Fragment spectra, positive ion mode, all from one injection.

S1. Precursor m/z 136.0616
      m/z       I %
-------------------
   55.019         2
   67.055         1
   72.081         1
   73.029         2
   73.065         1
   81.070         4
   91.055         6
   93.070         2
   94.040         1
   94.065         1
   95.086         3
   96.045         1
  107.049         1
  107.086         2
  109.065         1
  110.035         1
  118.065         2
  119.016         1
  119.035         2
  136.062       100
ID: Ion formula probably C5H6N5+. It comes off at 12.5 min. Energy setting: 30.

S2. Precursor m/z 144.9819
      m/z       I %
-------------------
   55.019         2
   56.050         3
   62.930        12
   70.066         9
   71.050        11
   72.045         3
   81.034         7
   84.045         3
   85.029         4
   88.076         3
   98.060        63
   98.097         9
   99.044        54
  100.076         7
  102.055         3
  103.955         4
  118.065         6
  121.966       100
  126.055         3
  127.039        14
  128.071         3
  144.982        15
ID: No confident match or formula. It comes off at 12.5 min. Energy setting: 30.

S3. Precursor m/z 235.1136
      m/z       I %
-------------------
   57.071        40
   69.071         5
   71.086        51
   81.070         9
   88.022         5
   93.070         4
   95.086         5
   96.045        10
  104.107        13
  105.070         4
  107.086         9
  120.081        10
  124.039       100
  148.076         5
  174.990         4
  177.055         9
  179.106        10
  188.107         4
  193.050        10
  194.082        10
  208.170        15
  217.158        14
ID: Small ions: 107.086 C8H11+, 81.070 C6H9+, 71.086 C5H11+, 69.071 C5H9+. It comes off at 12.5 min. Energy setting: 30.

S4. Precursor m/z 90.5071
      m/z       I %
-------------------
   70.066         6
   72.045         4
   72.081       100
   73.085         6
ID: No confident match or formula. The spectrum may be mixed. It comes off at 12.5 min. Energy setting: 30.

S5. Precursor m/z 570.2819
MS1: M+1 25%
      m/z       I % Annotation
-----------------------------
   67.055        54   C5H7+
   69.071        13   C5H9+
   79.055        38   C6H7+
   81.070        38   C6H9+
   86.097        14 C5H12N+
   88.040        20 C3H6NO2+
   91.055        39   C7H7+
   93.070        46   C7H9+
   95.086        34  C7H11+
  104.107        78 C5H14NO+
  105.070        28   C8H9+
  107.086        22  C8H11+
  117.070        16   C9H9+
  119.086        30  C9H11+
  121.101        17  C9H13+
  131.085        27 C10H11+
  133.101        20 C10H13+
  145.101        15 C11H13+
  159.116        12 C12H15+
  184.073       100 C5H15NO4P+
  385.273        54
  386.278        11
ID: Tentatively the lipid LPS 22:6 (C28H44NO9P, [M+H]+). A better scan would help confirm this. It comes off at 12.6 min. Energy setting: 30.

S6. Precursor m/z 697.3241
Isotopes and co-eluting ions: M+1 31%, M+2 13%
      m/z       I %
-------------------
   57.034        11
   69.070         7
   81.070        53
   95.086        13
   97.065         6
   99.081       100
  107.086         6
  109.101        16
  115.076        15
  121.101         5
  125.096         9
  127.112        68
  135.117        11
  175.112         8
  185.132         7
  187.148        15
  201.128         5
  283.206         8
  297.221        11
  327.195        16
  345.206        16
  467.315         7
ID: Small ions: 135.117 C10H15+, 127.112 C8H15O+, 125.096 C8H13O+, 121.101 C9H13+, 115.076 C6H11O2+, 109.101 C8H13+, 107.086 C8H11+, 99.081 C6H11O+, 97.065 C6H9O+, 95.086 C7H11+, 81.070 C6H9+, 69.070 C5H9+. Ranked ion formulas (unconfirmed): C31H53O17+ (96% of fragment height); C35H53O12S+ (96% of fragment height). It comes off at 12.5 min. Energy setting: 30.

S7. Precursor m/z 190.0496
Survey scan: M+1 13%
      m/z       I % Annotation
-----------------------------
  121.029         2
  149.023       100 C8H5O3+ loss of C2H3N
  150.027         4
  167.034         2
ID: Ion formula probably C10H8NO3+. It comes off at 12.5 min. Energy setting: 30.

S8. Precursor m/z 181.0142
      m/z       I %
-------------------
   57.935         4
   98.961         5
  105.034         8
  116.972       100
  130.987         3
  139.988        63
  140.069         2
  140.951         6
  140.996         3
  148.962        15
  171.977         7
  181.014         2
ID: Likely inorganic or metal-containing ion. It comes off at 12.5 min. Energy setting: 30.

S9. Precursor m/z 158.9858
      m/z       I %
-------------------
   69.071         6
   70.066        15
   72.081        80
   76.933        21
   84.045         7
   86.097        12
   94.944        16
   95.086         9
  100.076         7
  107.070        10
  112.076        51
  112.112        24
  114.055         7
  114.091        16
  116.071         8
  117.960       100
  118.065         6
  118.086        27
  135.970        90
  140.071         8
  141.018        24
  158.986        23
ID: No confident match or formula. It comes off at 12.5 min. Energy setting: 30.

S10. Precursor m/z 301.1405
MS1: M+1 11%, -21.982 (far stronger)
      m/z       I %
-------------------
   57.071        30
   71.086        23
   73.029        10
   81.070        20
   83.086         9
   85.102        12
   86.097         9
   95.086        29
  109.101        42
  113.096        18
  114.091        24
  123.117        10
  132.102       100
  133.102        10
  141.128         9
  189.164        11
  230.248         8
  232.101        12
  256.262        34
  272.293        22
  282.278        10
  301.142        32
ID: The ion is C16H22NaO4+. This ion alone may not settle the call. It comes off at 12.5 min. Energy setting: 30.

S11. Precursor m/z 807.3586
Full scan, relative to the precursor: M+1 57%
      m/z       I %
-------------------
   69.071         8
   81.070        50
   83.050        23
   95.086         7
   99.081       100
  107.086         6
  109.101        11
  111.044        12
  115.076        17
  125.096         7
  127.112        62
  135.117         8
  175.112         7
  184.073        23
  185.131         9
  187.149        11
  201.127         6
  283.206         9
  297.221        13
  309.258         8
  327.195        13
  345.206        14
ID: Small ions: 135.117 C10H15+, 127.112 C8H15O+, 125.096 C8H13O+, 115.076 C6H11O2+, 111.044 C6H7O2+, 109.101 C8H13+, 107.086 C8H11+, 99.081 C6H11O+, 95.086 C7H11+, 83.050 C5H7O+, 81.070 C6H9+, 69.071 C5H9+. It comes off at 12.5 min. Energy setting: 30.

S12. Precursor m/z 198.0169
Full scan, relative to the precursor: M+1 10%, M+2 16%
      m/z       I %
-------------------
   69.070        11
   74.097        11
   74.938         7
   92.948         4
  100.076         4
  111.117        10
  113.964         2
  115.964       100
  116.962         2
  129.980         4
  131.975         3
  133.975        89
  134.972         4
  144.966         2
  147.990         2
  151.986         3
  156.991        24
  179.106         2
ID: No annotation. It comes off at 12.5 min. Energy setting: 30.

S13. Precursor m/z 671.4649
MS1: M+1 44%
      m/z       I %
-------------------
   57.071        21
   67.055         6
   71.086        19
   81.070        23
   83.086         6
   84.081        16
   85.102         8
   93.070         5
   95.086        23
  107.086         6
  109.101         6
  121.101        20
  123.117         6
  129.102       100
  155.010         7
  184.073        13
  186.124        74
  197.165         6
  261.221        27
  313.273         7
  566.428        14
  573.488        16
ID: Losses from the precursor: H3PO4 to 573.488. Small ions: 129.102 C6H13N2O+, 123.117 C9H15+, 121.101 C9H13+, 109.101 C8H13+, 107.086 C8H11+, 95.086 C7H11+, 93.070 C7H9+, 85.102 C6H13+, 84.081 C5H10N+, 83.086 C6H11+, 81.070 C6H9+, 71.086 C5H11+, 67.055 C5H7+, 57.071 C4H9+. It comes off at 12.5 min. Energy setting: 30.

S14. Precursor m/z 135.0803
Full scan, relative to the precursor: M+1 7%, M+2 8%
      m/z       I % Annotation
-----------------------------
   79.055         3
   88.022         5
   88.076         2
   91.001         6
   91.055         8 C7H7+ loss of C2H4O
   93.070         3
   94.066         2
  100.006        13
  107.049       100 C7H7O+ loss of C2H4
  107.086         8 C8H11+ loss of CO
  108.053         4
  109.011         3
  114.017         3
  118.065         2
  135.081        21 C9H11O+ precursor
ID: Ion C9H11O+, likely [M+H]+ of C9H10O; structure open. A better scan would help confirm this. It comes off at 12.6 min. Energy setting: 30.
Structure candidates for C9H10O [M+H]+, most likely first: 2,4-Dimethylbenzaldehyde, Cc1ccc(C=O)c(C)c1 (20%) | 3,4-Dimethylbenzaldehyde, Cc1ccc(C=O)cc1C (8%) | 3,5-Dimethylbenzaldehyde, Cc1cc(C)cc(C=O)c1 (4%) | 2,3-Dimethylbenzaldehyde, Cc1cccc(C=O)c1C (3%) | other (65%)

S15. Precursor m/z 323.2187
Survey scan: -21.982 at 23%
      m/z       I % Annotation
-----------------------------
   50.011         1
   57.071         1   C4H9+
   69.071         2   C5H9+
   70.965         1
   71.086         1  C5H11+
   81.071         1   C6H9+
   85.029         2 C4H5O2+
   95.086         1  C7H11+
   97.101         1  C7H13+
   99.045         1 C5H7O2+
  128.070         1
  133.065         2  C9H9O+
  135.081        19 C9H11O+
  136.075         1
  151.076         1 C9H11O2+
  160.113         1
  279.178         2
  286.274         4
  323.219       100 C17H32NaO4+ precursor
ID: Ion formula probably C17H32NaO4+. This spectrum alone may not be enough to confirm it. It comes off at 12.5 min. Energy setting: 30.

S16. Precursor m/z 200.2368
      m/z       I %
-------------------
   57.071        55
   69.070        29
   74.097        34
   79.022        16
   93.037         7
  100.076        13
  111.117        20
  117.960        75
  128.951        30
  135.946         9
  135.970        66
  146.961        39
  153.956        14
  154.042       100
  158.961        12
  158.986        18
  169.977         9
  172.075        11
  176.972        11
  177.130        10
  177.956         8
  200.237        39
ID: Ion formula probably C13H30N+. Much of the strong signal is not assigned to this ion. The spectrum may be mixed. It comes off at 12.5 min. Energy setting: 30.

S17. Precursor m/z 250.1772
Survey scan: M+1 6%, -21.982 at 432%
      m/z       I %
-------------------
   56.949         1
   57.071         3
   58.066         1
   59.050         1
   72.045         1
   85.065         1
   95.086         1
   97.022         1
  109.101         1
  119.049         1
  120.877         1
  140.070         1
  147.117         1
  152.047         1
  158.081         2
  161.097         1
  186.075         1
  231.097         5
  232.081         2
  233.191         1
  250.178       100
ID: The ion is C13H25NNaO2+. This ion alone may not settle the call. It comes off at 12.6 min. Energy setting: 30.

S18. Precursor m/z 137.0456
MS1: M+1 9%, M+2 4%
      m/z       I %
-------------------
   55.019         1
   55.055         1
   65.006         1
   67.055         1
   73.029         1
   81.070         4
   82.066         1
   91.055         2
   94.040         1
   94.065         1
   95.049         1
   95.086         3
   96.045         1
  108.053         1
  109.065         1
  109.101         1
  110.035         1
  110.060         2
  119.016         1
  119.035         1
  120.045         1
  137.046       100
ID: The ion is C5H5N4O+. It comes off at 12.5 min. Energy setting: 30.

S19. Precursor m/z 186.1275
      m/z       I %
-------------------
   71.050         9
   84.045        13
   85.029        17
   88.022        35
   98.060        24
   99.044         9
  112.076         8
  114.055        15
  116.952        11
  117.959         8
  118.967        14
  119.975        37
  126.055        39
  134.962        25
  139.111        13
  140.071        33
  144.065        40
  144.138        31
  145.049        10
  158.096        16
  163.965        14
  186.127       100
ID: Losses from the precursor: C2H4 to 158.096. Small ions: 158.096 C11H12N+. It comes off at 12.5 min. Energy setting: 30.

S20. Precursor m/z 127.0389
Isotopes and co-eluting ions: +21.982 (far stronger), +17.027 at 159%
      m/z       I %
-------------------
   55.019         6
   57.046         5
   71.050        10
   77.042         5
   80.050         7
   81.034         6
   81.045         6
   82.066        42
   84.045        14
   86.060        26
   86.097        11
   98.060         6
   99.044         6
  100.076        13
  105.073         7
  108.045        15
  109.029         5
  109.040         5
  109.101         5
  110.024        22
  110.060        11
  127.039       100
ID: Losses from the precursor: H2O to 109.029, CO to 99.044, CH2O2 to 81.034. Small ions: 109.029 C6H5O2+, 99.044 C5H7O2+, 81.045 C4H5N2+, 81.034 C5H5O+, 71.050 C4H7O+. It comes off at 12.5 min. Energy setting: 30.

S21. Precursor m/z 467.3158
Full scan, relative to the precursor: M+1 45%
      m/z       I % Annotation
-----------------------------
   69.070        10   C5H9+
   81.070        55   C6H9+
   95.086         7  C7H11+
   97.065         7  C6H9O+
   99.081       100 C6H11O+
  109.101        18  C8H13+
  115.076        32 C6H11O2+
  127.112        63 C8H15O+
  155.010         9
  171.116         7 C13H15+
  251.180         8 C19H23+
  279.210        19 C21H27+
  282.198        48 C20H26O+•
  294.234        20 C22H30+•
  294.315        12
  297.221        72 C21H29O+
  298.223         9
  309.257        31 C23H33+
  313.273         9 C19H37O3+
  325.251        14
  405.316        10 C29H41O+ loss of CH2O3
  467.315         6 C30H43O4+ precursor
ID: Ion formula probably C30H43O4+. It comes off at 12.5 min. Energy setting: 30.

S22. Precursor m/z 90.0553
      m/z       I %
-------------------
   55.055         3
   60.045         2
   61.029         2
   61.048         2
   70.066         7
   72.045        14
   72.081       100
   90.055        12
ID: The ion is C3H8NO2+. Much of the strong signal is not assigned to this ion. The spectrum may be mixed. It comes off at 12.5 min. Energy setting: 30.

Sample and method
Sample origin: Mus musculus
Instrument: Thermo Q Exactive Orbitrap
Run details: treatment: unilateral ischemia-reperfusion (UIR); method: positive mode; strain: C57BL/6; material: kidney; time: day 21 after surgery
Data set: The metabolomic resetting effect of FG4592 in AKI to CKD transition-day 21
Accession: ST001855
